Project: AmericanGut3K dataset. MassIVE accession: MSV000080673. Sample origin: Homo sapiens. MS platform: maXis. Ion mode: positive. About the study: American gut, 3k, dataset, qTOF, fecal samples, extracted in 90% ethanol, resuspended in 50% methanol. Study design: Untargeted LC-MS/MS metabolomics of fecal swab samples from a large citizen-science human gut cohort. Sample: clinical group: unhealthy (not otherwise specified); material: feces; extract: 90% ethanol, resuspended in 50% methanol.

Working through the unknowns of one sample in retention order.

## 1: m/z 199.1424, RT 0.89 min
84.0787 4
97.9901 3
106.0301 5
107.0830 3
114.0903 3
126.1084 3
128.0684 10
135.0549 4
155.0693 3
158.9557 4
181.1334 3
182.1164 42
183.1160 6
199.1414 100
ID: No annotation.

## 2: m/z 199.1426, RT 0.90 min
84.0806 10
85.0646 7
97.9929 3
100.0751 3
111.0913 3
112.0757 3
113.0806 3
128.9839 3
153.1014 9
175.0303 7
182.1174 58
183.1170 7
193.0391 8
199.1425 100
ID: Tentative composition C10H19N2O2+. This scan alone may not settle the call.

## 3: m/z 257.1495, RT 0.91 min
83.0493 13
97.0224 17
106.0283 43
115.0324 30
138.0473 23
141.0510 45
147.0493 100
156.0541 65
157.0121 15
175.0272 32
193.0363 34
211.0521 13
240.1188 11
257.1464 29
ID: Fragments with one fitting formula: 156.0541 C9H6N3+, 83.0493 C5H7O+.

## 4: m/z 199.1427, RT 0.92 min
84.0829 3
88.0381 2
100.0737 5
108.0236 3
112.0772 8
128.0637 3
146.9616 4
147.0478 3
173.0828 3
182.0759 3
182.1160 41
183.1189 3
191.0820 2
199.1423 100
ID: Tentative composition C10H19N2O2+. This scan alone may not settle the call.
Assigned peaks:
  88.0381 C3H6NO2+
  182.1160 C10H16NO2+ loss of NH3
  199.1423 C10H19N2O2+ (precursor)

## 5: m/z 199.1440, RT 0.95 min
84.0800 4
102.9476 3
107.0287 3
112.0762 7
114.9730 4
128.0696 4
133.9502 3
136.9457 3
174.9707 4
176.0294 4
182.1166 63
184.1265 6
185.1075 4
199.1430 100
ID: C10H19N2O2+; most likely C10H18N2O2 as [M+H]+. No structure assigned.
Assigned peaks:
  84.0800 C5H10N+
  128.0696 C6H10NO2+ loss of C4H9N
  182.1166 C10H16NO2+ loss of NH3
  199.1430 C10H19N2O2+ (precursor)

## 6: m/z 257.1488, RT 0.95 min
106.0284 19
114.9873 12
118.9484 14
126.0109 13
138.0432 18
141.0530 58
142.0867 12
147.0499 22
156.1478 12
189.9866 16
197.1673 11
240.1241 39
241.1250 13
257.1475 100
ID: Tentative composition C12H21N2O4+.

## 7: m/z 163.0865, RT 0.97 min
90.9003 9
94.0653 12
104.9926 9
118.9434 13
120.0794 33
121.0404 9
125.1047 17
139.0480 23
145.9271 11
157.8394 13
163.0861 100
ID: [M+H]+ of C9H10N2O; best candidate, uncertain: Aminorex, NC1=NCC(c2ccccc2)O1.

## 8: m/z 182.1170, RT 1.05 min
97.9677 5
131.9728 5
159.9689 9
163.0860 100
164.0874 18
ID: Tentative composition C10H16NO2+.

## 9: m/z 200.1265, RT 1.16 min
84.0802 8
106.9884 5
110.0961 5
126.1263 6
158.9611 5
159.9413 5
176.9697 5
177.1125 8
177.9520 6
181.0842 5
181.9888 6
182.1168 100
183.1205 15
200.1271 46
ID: Composition C10H18NO3+; not identified further. This scan alone may not settle the call.
Assigned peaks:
  84.0802 C5H10N+
  110.0961 C7H12N+ loss of C3H6O3
  126.1263 C8H16N+ loss of C2H2O3
  182.1168 C10H16NO2+ loss of H2O
  200.1271 C10H18NO3+ (precursor)

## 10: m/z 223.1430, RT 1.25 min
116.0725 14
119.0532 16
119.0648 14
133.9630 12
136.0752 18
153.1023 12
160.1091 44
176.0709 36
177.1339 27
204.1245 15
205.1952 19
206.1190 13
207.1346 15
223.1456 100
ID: Fragments with one fitting formula: 136.0752 C8H10NO+. Often a marker: 136.0752 (tyrosine immonium); isomers are possible.

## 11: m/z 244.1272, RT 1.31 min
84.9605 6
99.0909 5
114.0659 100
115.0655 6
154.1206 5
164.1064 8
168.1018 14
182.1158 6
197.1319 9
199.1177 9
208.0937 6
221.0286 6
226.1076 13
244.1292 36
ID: Fragments with one fitting formula: 99.0909 C5H11N2+.

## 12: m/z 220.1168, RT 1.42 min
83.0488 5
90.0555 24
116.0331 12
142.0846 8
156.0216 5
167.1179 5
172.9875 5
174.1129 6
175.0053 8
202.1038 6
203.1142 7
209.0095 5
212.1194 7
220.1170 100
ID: Tentative composition C9H18NO5+.

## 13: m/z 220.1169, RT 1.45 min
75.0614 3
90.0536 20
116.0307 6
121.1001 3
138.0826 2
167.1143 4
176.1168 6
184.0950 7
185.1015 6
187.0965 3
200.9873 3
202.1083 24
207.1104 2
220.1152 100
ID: Tentative composition C9H18NO5+.

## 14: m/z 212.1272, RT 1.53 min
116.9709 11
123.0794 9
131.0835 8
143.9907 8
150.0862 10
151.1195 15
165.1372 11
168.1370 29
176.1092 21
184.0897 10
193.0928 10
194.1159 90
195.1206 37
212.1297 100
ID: Precursor loses H2O to 194.1159, CO2 to 168.1370.

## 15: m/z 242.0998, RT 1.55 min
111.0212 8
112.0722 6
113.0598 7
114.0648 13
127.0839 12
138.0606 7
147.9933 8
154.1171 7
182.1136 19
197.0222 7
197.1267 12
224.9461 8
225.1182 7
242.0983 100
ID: Composition C9H17NNaO5+; not identified further. Another ion of the same compound would help confirm this.

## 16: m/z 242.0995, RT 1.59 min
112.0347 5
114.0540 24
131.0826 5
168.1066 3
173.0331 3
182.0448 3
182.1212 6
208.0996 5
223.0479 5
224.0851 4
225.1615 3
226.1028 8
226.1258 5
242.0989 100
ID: Tentative composition C9H17NNaO5+.

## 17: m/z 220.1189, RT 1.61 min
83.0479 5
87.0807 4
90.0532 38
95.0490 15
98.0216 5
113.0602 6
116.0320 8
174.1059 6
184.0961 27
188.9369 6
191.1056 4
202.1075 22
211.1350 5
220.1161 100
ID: Tentative composition C9H18NO5+. This scan alone may not settle the call.

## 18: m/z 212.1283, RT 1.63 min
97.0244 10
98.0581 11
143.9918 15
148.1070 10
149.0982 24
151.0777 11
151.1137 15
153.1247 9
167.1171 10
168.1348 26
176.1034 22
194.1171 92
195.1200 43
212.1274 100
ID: Composition C11H18NO3+; not identified further.

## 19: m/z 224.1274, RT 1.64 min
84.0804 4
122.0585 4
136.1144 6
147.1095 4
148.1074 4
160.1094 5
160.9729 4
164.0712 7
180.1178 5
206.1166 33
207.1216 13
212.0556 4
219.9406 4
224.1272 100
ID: Composition C12H18NO3+; not identified further.

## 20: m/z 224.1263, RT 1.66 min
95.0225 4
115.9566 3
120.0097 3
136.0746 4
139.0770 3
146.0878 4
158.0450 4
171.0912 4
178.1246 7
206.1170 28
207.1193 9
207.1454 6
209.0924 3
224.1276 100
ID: No confident match or formula.

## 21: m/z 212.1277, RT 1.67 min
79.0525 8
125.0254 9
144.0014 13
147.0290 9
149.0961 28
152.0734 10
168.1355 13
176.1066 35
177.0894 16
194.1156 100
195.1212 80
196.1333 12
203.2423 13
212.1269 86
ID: Composition C11H18NO3+; not identified further.

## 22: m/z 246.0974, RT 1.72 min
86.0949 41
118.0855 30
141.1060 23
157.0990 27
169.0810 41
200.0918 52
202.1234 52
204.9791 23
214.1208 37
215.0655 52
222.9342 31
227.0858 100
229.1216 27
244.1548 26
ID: Precursor loses CH2O2 to 200.0918. Fragments with one fitting formula: 118.0855 C5H12NO2+.

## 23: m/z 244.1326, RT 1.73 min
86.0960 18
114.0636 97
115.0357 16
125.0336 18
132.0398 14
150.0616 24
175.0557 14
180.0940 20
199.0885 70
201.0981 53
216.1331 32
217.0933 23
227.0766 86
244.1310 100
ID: Tentative composition C15H18NO2+. Some main peaks are unassigned, so the spectrum may be mixed.

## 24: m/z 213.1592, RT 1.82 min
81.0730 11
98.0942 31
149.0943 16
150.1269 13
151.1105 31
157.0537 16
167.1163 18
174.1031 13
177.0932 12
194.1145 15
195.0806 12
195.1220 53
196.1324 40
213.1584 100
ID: Tentative composition C11H21N2O2+.

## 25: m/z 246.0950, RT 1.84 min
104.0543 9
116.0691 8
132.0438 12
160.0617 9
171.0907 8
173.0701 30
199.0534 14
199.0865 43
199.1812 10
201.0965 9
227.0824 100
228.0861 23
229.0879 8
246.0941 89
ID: Fragments with one fitting formula: 116.0691 C5H10NO2+.

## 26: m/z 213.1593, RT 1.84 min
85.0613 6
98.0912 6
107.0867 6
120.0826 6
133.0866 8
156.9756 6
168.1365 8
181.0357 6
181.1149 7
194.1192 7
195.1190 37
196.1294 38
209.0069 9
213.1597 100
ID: Tentative composition C11H21N2O2+.

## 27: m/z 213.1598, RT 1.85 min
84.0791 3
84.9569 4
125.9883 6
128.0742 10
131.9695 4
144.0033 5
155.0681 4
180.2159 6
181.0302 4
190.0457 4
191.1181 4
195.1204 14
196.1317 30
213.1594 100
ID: Composition C11H21N2O2+; not identified further.

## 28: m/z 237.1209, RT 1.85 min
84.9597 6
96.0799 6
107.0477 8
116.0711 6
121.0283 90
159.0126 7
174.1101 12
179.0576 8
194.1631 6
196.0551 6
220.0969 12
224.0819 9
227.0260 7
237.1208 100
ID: C10H18N2NaO3+; most likely C10H18N2O3 as [M+Na]+. No structure assigned. Another ion of the same compound would help confirm this.
Assigned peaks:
  96.0799 C6H10N+
  107.0477 C7H7O+
  121.0283 C7H5O2+
  237.1208 C10H18N2NaO3+ (precursor)

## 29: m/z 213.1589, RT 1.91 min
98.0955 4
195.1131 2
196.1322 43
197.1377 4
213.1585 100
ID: Tentative composition C11H21N2O2+. This scan alone may not settle the call.
Assigned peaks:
  98.0955 C6H12N+
  196.1322 C11H18NO2+ loss of NH3
  213.1585 C11H21N2O2+ (precursor)
